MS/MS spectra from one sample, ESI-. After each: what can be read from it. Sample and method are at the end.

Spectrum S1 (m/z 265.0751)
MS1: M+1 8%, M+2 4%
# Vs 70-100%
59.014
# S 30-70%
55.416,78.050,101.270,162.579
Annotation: Ion C10H17O6S-, likely [M-H]- of C10H18O6S; structure open. Retention time: 517 s. CE 77.

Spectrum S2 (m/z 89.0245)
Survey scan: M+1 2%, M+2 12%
# Vs 70-100%
89.025 [precursor]
# S 30-70%
43.019 [C2H3O- (loss of CH2O2)]
# W 0-10%
41.302,43.017,61.160
Annotation: Ion formula C3H5O3-; adduct and structure open. Likely class: Hydroxy acids and derivatives. Retention time: 517 s. CE 77.

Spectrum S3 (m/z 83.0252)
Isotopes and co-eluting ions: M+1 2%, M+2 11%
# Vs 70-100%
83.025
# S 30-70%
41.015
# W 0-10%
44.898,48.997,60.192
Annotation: Ion formula C3H3N2O-; adduct and structure open. A better scan would help confirm this. Retention time: 517 s. CE 77.
Ranked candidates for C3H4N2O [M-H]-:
  0.26 1,3-Dihydroimidazol-2-one, O=c1[nH]cc[nH]1
  0.05 Cyanoacetamide, N#CCC(N)=O
  0.04 4H-1,3-oxazol-5-imine, N=C1CN=CO1
  0.65 something else

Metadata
MS platform: Thermo Orbitrap Exploris 240
Run type: blank
Run details: material: Bacterial cells
Project: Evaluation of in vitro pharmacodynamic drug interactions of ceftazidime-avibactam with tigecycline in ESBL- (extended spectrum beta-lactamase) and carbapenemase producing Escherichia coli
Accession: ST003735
